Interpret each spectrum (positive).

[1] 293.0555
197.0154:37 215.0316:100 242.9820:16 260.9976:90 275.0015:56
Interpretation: Reads as inorganic or metal-containing ion. This scan alone may not settle the call. RT 139 s.

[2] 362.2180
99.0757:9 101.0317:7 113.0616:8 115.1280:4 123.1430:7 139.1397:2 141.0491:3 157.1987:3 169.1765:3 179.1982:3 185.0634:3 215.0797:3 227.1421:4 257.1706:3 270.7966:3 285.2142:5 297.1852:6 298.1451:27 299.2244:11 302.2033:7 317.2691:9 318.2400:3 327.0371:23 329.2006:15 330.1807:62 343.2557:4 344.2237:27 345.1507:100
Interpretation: Composition C17H32NO7+; not identified further. This scan alone may not settle the call. Some main peaks are unassigned, so the spectrum may be mixed. RT 137 s.

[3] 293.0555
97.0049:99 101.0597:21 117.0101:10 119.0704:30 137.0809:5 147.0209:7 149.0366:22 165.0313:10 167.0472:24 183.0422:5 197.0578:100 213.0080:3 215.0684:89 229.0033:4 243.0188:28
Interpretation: Reads as inorganic or metal-containing ion. This scan alone may not settle the call. RT 138 s.

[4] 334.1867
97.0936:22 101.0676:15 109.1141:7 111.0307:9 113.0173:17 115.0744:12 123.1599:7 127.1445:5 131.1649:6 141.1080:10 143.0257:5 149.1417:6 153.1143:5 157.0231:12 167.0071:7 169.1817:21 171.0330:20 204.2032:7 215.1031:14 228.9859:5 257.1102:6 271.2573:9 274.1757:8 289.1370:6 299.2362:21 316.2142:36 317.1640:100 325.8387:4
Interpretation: Composition C15H28NO7+; not identified further. This scan alone may not settle the call. RT 136 s.

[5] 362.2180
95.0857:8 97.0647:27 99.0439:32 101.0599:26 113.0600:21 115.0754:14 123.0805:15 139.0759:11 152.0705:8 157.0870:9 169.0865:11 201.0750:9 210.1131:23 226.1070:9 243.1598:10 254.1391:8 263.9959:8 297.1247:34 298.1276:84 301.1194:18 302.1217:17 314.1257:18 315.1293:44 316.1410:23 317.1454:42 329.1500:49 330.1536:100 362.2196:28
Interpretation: Composition C17H32NO7+; not identified further. This scan alone may not settle the call. RT 137 s.

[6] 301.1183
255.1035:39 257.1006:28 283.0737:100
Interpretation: Tentative composition C16H17N2O4+. Some main peaks are unassigned, so the spectrum may be mixed. RT 143 s.

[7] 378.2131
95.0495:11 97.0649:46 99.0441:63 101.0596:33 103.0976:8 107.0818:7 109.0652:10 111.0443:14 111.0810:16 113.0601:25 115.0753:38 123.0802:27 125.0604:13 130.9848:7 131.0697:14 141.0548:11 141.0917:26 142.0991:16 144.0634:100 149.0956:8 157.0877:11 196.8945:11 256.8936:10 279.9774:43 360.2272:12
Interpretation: Tentative composition C17H32NO8+. The call may need more than this one scan. RT 136 s.
Fragment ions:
- 95.0495 C6H7O+
- 97.0649 C6H9O+
- 99.0441 C5H7O2+
- 101.0596 C5H9O2+
- 109.0652 C7H9O+
- 111.0443 C6H7O2+
- 111.0810 C7H11O+
- 113.0601 C6H9O2+
- 115.0753 C6H11O2+
- 123.0802 C8H11O+
- 125.0604 C7H9O2+
- 131.0697 C6H11O3+
- 141.0548 C7H9O3+
- 141.0917 C8H13O2+
- 149.0956 C10H13O+

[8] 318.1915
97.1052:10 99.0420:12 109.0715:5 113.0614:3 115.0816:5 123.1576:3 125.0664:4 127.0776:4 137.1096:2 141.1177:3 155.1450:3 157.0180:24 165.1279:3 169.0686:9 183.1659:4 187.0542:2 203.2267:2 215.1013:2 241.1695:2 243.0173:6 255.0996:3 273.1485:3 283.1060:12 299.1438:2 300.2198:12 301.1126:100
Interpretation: Composition C15H28NO6+; not identified further. This scan alone may not settle the call. Some main peaks are unassigned, so the spectrum may be mixed. RT 138 s.

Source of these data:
Source: Homo sapiens
MS platform: LTQ Velos ETD
Material: blood plasma
Clinical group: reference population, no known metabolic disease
Method: LC-MS/MS lipidomics positive mode
Title: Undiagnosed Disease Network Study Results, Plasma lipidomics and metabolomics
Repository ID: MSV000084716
